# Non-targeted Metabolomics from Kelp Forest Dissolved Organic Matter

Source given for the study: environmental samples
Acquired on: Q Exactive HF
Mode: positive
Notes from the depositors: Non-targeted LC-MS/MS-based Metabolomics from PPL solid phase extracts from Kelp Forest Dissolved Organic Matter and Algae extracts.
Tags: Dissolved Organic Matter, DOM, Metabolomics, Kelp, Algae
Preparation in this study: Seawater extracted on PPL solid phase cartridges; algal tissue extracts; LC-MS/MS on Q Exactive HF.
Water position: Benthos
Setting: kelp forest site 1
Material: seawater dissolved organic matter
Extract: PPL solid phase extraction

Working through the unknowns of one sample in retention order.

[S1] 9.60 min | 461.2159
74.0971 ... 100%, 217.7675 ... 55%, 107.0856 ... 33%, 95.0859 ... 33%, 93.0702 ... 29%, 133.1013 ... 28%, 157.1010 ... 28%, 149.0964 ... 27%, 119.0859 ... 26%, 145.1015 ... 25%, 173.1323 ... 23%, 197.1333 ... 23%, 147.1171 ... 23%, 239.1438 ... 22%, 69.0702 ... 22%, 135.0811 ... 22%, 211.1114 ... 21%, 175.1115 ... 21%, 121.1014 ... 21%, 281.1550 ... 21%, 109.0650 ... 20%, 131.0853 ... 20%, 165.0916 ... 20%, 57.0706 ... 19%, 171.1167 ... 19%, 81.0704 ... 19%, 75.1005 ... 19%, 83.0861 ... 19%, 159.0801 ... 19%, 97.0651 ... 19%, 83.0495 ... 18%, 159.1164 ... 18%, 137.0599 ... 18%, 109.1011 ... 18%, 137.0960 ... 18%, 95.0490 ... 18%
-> Low-mass fragments fit 171.1167 C13H15+, 165.0916 C10H13O2+, 149.0964 C10H13O+, 147.1171 C11H15+, 145.1015 C11H13+, 137.0960 C9H13O+, 137.0599 C8H9O2+, 135.0811 C9H11O+, 133.1013 C10H13+, 121.1014 C9H13+, 119.0859 C9H11+, 109.1011 C8H13+, 109.0650 C7H9O+, 107.0856 C8H11+, 97.0651 C6H9O+, 95.0859 C7H11+, 95.0490 C6H7O+, 93.0702 C7H9+, 83.0861 C6H11+, 83.0495 C5H7O+, 81.0704 C6H9+, 69.0702 C5H9+. Formula: undetermined. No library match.

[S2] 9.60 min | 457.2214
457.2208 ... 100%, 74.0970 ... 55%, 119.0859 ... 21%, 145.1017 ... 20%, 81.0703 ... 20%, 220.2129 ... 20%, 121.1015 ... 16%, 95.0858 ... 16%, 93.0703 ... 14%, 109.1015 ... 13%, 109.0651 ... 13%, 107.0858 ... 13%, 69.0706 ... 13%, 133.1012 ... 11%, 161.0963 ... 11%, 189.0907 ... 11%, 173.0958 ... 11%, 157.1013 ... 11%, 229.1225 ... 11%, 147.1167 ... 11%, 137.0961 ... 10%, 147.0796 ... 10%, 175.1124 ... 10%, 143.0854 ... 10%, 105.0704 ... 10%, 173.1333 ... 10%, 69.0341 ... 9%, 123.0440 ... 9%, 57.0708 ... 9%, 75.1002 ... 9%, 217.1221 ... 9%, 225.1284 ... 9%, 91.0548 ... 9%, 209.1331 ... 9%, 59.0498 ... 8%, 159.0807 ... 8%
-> Best ion formula, uncertain: C26H33O7+. Another ion of the same compound would help confirm this.
Peak formulas, by exact mass: m/z 57.0708 C4H9+ | m/z 59.0498 C3H7O+ | m/z 69.0341 C4H5O+ | m/z 69.0706 C5H9+ | m/z 81.0703 C6H9+ | m/z 91.0548 C7H7+ | m/z 93.0703 C7H9+ | m/z 95.0858 C7H11+ | m/z 105.0704 C8H9+ | m/z 107.0858 C8H11+ | m/z 109.0651 C7H9O+ | m/z 109.1015 C8H13+ | m/z 119.0859 C9H11+ | m/z 121.1015 C9H13+ | m/z 123.0440 C7H7O2+ | m/z 133.1012 C10H13+ | m/z 137.0961 C9H13O+ | m/z 143.0854 C11H11+ | m/z 145.1017 C11H13+ | m/z 147.1167 C11H15+ | m/z 157.1013 C12H13+ | m/z 159.0807 C11H11O+ | m/z 161.0963 C11H13O+ | m/z 173.0958 C12H13O+ | m/z 173.1333 C13H17+ | m/z 175.1124 C12H15O+ | m/z 189.0907 C12H13O2+ | m/z 209.1331 C16H17+ | m/z 217.1221 C14H17O2+ | m/z 225.1284 C16H17O+ | m/z 229.1225 C15H17O2+ | m/z 457.2208 precursor

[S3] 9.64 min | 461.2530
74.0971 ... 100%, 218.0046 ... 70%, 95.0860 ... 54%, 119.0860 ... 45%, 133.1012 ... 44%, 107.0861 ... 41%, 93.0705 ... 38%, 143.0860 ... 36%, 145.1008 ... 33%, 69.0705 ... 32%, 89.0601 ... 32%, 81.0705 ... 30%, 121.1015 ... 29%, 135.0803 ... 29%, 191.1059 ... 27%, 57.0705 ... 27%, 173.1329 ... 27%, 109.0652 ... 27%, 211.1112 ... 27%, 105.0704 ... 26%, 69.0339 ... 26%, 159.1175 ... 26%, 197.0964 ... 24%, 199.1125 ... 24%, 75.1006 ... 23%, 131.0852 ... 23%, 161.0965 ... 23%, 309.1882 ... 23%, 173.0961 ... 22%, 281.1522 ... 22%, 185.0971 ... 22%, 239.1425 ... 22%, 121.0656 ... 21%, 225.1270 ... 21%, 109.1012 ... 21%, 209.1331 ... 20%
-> Best ion formula, uncertain: C26H37O7+.
Peak formulas, by exact mass: m/z 57.0705 C4H9+ | m/z 69.0339 C4H5O+ | m/z 69.0705 C5H9+ | m/z 81.0705 C6H9+ | m/z 93.0705 C7H9+ | m/z 95.0860 C7H11+ | m/z 105.0704 C8H9+ | m/z 107.0861 C8H11+ | m/z 109.0652 C7H9O+ | m/z 109.1012 C8H13+ | m/z 119.0860 C9H11+ | m/z 121.0656 C8H9O+ | m/z 121.1015 C9H13+ | m/z 131.0852 C10H11+ | m/z 133.1012 C10H13+ | m/z 135.0803 C9H11O+ | m/z 143.0860 C11H11+ | m/z 145.1008 C11H13+ | m/z 159.1175 C12H15+ | m/z 161.0965 C11H13O+ | m/z 173.0961 C12H13O+ | m/z 173.1329 C13H17+ | m/z 185.0971 C13H13O+ | m/z 197.0964 C14H13O+ | m/z 199.1125 C14H15O+ | m/z 209.1331 C16H17+ | m/z 211.1112 C15H15O+ | m/z 225.1270 C16H17O+

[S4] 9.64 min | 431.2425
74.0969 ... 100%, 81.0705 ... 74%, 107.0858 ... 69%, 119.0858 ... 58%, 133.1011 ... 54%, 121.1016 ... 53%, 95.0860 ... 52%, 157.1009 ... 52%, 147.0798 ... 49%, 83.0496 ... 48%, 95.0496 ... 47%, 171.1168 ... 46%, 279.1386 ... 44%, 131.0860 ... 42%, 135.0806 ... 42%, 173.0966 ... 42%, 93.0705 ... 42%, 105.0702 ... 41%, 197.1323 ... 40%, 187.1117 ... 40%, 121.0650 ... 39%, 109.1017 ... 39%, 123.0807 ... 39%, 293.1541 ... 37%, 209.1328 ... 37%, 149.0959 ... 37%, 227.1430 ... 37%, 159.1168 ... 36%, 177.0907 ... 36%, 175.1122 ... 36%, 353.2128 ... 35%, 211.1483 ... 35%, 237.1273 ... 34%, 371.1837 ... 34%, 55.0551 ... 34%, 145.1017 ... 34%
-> Best ion formula, uncertain: C25H35O6+.
Peak formulas, by exact mass: m/z 55.0551 C4H7+ | m/z 81.0705 C6H9+ | m/z 83.0496 C5H7O+ | m/z 93.0705 C7H9+ | m/z 95.0496 C6H7O+ | m/z 95.0860 C7H11+ | m/z 105.0702 C8H9+ | m/z 107.0858 C8H11+ | m/z 109.1017 C8H13+ | m/z 119.0858 C9H11+ | m/z 121.0650 C8H9O+ | m/z 121.1016 C9H13+ | m/z 123.0807 C8H11O+ | m/z 131.0860 C10H11+ | m/z 133.1011 C10H13+ | m/z 135.0806 C9H11O+ | m/z 145.1017 C11H13+ | m/z 147.0798 C10H11O+ | m/z 149.0959 C10H13O+ | m/z 157.1009 C12H13+ | m/z 159.1168 C12H15+ | m/z 171.1168 C13H15+ | m/z 173.0966 C12H13O+ | m/z 175.1122 C12H15O+ | m/z 177.0907 C11H13O2+ | m/z 187.1117 C13H15O+ | m/z 197.1323 C15H17+ | m/z 209.1328 C16H17+ | m/z 211.1483 C16H19+ | m/z 227.1430 C16H19O+ | m/z 237.1273 C17H17O+ | m/z 353.2128 C23H29O3+

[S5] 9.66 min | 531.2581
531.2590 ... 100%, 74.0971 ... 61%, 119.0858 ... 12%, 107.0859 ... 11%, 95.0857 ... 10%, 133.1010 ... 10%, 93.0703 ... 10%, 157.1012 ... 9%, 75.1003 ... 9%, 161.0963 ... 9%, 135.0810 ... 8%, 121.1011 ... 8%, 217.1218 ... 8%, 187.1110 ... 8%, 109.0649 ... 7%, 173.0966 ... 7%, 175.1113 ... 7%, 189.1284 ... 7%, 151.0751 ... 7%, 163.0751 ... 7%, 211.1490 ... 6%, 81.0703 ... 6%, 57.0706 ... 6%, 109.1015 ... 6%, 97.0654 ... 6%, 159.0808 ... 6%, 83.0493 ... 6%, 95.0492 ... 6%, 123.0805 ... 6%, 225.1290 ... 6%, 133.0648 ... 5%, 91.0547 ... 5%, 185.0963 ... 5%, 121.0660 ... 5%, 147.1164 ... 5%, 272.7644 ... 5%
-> Low-mass fragments fit 157.1012 C12H13+, 135.0810 C9H11O+, 133.1010 C10H13+, 133.0648 C9H9O+, 123.0805 C8H11O+, 121.1011 C9H13+, 119.0858 C9H11+, 109.1015 C8H13+, 109.0649 C7H9O+, 107.0859 C8H11+, 97.0654 C6H9O+, 95.0857 C7H11+, 95.0492 C6H7O+, 93.0703 C7H9+, 91.0547 C7H7+, 83.0493 C5H7O+, 81.0703 C6H9+, 74.0971 C4H12N+. Formula: undetermined. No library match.

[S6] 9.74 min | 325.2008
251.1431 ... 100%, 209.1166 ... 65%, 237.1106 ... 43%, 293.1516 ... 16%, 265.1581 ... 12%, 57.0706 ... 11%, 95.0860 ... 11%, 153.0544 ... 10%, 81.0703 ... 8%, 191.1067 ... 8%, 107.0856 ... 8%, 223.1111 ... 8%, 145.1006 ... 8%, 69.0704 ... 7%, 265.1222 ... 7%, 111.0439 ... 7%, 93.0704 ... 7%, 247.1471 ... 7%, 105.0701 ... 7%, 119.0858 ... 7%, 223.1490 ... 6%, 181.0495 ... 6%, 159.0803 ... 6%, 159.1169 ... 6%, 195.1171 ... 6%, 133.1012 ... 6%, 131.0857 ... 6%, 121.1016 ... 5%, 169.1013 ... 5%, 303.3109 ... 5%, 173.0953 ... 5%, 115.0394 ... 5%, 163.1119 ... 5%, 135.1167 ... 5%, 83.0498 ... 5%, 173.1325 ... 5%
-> Best ion formula, uncertain: C18H29O5+. This scan alone may not settle the call.

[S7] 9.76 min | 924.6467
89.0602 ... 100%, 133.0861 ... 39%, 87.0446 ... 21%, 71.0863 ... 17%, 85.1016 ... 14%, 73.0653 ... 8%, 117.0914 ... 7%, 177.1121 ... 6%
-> [M+NH4]+ of C44H90O18; a weak lead is CCCCCCCCCCOCCOCCOCCOCCOCCOCCOCCOCCOCCOCCOCCOCCOCCOCCOCCOCCOCCO or something close to it.
Ranked candidates for C44H90O18 [M+NH4]+: 0.41 CCCCCCCCCCOCCOCCOCCOCCOCCOCCOCCOCCOCCOCCOCCOCCOCCOCCOCCOCCOCCO | 0.59 not listed
Peak formulas, by exact mass: m/z 71.0863 C5H11+ | m/z 73.0653 C4H9O+ | m/z 85.1016 C6H13+ | m/z 87.0446 C4H7O2+ | m/z 89.0602 C4H9O2+ | m/z 117.0914 C6H13O2+ | m/z 133.0861 C6H13O3+ | m/z 177.1121 C8H17O4+

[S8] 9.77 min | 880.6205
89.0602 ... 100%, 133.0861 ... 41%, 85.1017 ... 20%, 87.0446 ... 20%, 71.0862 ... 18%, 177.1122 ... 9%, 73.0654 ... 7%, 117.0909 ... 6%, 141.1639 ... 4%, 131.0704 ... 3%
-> Likely formula C42H86O17 ([M+NH4]+, ion C42H90NO17+).
Ranked candidates for C42H86O17 [M+NH4]+: 0.47 CCCCCCCCCCOCCOCCOCCOCCOCCOCCOCCOCCOCCOCCOCCOCCOCCOCCOCCOCCO | 0.53 not listed
Peak formulas, by exact mass: m/z 71.0862 C5H11+ | m/z 73.0654 C4H9O+ | m/z 85.1017 C6H13+ | m/z 87.0446 C4H7O2+ | m/z 89.0602 C4H9O2+ | m/z 117.0909 C6H13O2+ | m/z 133.0861 C6H13O3+ | m/z 141.1639 C10H21+ | m/z 177.1122 C8H17O4+
